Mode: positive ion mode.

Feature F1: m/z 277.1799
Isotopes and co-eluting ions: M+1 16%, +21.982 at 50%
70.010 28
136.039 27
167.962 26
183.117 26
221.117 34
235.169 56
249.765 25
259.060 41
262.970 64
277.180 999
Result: Tentative composition C17H25O3+. This scan alone may not settle the call. Eluted at 3.0 min. Energy setting: 23.

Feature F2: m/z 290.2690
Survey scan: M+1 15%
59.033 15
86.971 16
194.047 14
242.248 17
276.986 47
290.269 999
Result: Tentative composition C16H36NO3+. Eluted at 3.0 min. Energy setting: 23.

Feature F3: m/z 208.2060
124.112 22 C8H14N+ (C6H12 lost)
135.117 22 C10H15+ (C4H11N lost)
191.179 16 C14H23+ (NH3 lost)
202.066 18
208.206 999 precursor
Result: C14H26N+; most likely C14H25N as [M+H]+. No structure assigned. (p = 0.78). Eluted at 3.0 min. Energy setting: 23.
Possible structures for C14H25N [M+H]+ (probability): 46% Somantadine, CC(C)(N)CC12CC3CC(CC(C3)C1)C2; 4% 2-butyladamantan-2-amine, CCCCC1(N)C2CC3CC(C2)CC1C3; 50% something else

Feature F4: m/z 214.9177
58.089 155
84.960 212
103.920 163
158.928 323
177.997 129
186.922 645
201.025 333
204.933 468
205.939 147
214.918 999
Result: Likely inorganic or metal-containing ion. (p = 0.80). Eluted at 3.0 min. Energy setting: 23.

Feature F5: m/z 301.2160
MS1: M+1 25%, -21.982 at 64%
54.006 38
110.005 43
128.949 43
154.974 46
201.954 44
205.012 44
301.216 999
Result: Tentative composition C20H29O2+. This scan alone may not settle the call. Eluted at 3.0 min. Energy setting: 23.

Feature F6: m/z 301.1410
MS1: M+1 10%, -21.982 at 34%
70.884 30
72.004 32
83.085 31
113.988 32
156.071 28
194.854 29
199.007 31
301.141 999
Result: Tentative composition C16H22NaO4+. This scan alone may not settle the call. Eluted at 3.0 min. Energy setting: 23.

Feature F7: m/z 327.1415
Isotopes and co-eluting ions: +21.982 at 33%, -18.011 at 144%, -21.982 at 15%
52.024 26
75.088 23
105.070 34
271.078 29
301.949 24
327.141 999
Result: Composition C14H24NaO7+; not identified further. This ion alone may not settle the call. Eluted at 3.0 min. Energy setting: 23.

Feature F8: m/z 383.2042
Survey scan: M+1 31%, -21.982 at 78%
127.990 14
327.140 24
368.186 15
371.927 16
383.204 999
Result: Composition C18H32NaO7+; not identified further. This scan alone may not settle the call. Eluted at 3.0 min. Energy setting: 23.

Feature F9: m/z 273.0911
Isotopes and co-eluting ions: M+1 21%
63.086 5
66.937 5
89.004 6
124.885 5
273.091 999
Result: Tentative composition C19H13O2+. This scan alone may not settle the call. Eluted at 3.0 min. Energy setting: 23.

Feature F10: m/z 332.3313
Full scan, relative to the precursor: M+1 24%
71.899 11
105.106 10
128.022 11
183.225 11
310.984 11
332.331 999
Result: Tentative composition C23H42N+. Eluted at 3.0 min. Energy setting: 23.

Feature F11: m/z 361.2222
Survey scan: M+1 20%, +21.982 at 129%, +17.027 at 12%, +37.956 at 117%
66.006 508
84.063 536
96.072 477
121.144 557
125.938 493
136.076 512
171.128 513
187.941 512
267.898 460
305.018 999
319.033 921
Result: Tentative composition C18H33O7+. This ion alone may not settle the call. Some main peaks are unassigned, so the spectrum may be mixed. Eluted at 3.0 min. Energy setting: 23.

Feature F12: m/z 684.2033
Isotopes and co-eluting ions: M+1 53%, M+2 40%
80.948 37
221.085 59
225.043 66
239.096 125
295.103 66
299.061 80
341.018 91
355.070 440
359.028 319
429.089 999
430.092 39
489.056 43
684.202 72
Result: Likely siloxane background ion. (p = 0.95). Eluted at 3.0 min. Energy setting: 23.

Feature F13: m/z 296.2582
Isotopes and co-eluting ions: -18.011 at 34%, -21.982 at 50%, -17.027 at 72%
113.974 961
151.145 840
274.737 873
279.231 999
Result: Composition C18H34NO2+; not identified further. Eluted at 3.0 min. Energy setting: 23.

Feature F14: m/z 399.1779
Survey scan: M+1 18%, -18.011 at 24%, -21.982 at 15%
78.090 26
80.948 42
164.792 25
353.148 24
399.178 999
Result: Tentative composition C18H32KO7+. This ion alone may not settle the call. Eluted at 3.0 min. Energy setting: 23.

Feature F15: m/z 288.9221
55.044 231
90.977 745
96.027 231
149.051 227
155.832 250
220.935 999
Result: Likely inorganic or metal-containing ion. (p = 0.65). Eluted at 3.0 min. Energy setting: 23.

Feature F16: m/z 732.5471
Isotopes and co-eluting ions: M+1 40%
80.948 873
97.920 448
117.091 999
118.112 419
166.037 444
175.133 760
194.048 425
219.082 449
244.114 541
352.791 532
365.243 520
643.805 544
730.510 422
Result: Tentative composition C36H78NO13+. This scan alone may not settle the call. Some main peaks are unassigned, so the spectrum may be mixed. Eluted at 3.0 min. Energy setting: 23.

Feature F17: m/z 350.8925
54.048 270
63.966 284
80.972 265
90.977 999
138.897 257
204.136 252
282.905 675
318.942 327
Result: Likely inorganic or metal-containing ion. (p = 0.65). Eluted at 3.0 min. Energy setting: 23.

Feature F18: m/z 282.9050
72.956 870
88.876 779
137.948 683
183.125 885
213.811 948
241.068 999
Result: Likely inorganic or metal-containing ion. (p = 0.65). Eluted at 3.0 min. Energy setting: 23.

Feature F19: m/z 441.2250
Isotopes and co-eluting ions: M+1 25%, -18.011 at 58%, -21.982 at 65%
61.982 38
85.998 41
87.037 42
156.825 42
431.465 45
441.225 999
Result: Tentative composition C24H34NaO6+. This scan alone may not settle the call. Eluted at 3.0 min. Energy setting: 23.

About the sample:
Source: Homo sapiens
Instrument: Thermo Orbitrap Exploris 240
Study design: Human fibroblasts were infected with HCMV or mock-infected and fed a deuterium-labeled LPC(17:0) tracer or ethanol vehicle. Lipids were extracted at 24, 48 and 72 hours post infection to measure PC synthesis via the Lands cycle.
This injection: strain: HFF-hTERT fibroblasts; time: 72 hours post infection; material: cultured fibroblast cells; treatment: HCMV infection (TB40/E-GFP); sample source: Primary human fibroblast cells (HFF)
Title: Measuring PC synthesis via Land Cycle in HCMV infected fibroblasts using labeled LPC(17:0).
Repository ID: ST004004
